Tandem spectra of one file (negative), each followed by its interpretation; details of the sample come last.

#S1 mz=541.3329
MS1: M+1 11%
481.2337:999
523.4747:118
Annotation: Tentative composition C25H51NO9P-. What was isolated is the M+1 isotope of that ion. RT = 5693 s CE 35.

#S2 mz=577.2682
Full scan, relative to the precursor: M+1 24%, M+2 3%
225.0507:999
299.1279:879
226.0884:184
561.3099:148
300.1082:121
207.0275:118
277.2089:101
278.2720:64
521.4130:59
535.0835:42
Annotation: Candidate ion formulas, none certain: C34H39F2N2O2S-, score 0.34. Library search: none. RT = 5693 s CE 35.

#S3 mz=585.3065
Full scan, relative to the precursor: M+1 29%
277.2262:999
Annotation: Tentative composition C33H45O9-. A better scan would help confirm this. Some main peaks are unassigned, so the spectrum may be mixed. RT = 5717 s CE 35.

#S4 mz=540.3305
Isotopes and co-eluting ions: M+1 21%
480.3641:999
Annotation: Tentative composition C25H51NO9P-. A better scan would help confirm this. Some main peaks are unassigned, so the spectrum may be mixed. RT = 5685 s CE 35.

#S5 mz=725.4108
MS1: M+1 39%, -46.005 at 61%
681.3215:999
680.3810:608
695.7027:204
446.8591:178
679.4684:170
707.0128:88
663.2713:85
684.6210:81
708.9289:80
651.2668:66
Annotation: Tentative composition C38H61O13-. A better scan would help confirm this. Some main peaks are unassigned, so the spectrum may be mixed. RT = 5696 s CE 35.

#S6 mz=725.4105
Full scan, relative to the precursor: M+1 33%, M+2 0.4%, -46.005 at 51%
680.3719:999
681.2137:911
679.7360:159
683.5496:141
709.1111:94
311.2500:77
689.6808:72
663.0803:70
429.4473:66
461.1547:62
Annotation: Tentative composition C38H61O13-. A better scan would help confirm this. Some main peaks are unassigned, so the spectrum may be mixed. RT = 5690 s CE 35.

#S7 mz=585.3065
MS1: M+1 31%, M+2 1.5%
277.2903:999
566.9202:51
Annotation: Candidate ion formulas, none certain: C33H45O9-, score 0.68; C26H50O12P-, score 0.17. Top candidate: [M-H]- of C33H46O9. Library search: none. RT = 5714 s CE 35.

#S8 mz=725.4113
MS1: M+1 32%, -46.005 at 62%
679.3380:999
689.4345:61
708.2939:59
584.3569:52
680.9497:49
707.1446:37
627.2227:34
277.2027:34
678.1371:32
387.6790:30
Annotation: Tentative composition C38H61O13-. A better scan would help confirm this. Some main peaks are unassigned, so the spectrum may be mixed. RT = 5700 s CE 35.

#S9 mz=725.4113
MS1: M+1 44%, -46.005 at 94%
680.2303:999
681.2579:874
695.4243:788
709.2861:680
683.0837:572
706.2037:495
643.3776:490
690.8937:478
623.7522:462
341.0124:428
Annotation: Tentative composition C38H61O13-. Some main peaks are unassigned, so the spectrum may be mixed. RT = 5706 s CE 35.

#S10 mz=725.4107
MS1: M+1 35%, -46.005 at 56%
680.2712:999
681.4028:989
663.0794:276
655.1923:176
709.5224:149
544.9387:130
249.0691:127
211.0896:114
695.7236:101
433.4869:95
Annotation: Tentative composition C38H61O13-. A better scan would help confirm this. Some main peaks are unassigned, so the spectrum may be mixed. RT = 5692 s CE 35.

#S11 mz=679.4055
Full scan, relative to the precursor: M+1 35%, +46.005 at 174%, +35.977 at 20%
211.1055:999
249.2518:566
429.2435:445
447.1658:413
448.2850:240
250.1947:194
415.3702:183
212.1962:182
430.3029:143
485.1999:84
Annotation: Tentative composition C37H59O11-. Another ion of the same compound would help confirm this. Some main peaks are unassigned, so the spectrum may be mixed. RT = 5681 s CE 35.

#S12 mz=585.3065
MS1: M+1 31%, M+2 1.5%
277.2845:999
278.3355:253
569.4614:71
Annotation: Tentative composition C33H45O9-. A better scan would help confirm this. Some main peaks are unassigned, so the spectrum may be mixed. RT = 5716 s CE 35.

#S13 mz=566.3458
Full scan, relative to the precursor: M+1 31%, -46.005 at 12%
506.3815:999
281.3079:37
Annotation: Tentative composition C27H53NO9P-. A better scan would help confirm this. Some main peaks are unassigned, so the spectrum may be mixed. RT = 5675 s CE 35.

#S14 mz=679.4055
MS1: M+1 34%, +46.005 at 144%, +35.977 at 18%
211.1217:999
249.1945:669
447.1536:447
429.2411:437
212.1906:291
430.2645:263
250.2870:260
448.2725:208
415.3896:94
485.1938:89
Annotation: Tentative composition C37H59O11-. Another ion of the same compound would help confirm this. Some main peaks are unassigned, so the spectrum may be mixed. RT = 5679 s CE 35.

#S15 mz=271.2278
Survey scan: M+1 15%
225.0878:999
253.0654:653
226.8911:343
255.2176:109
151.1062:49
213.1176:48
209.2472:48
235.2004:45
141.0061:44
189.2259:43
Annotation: Tentative composition C16H31O3-. Some main peaks are unassigned, so the spectrum may be mixed. RT = 5696 s CE 35.

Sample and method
Listed for the study as a whole: Petroselinum crispum, blank sample
Mass spectrometer: LTQ-FT (Thermo Fisher Scientific)
Sample metadata: treatment: cultivation shelf grown; tissue: shoot; cultivar: Paramount; organism: Petroselinum crispum
Study: LC-MS analysis of parsley
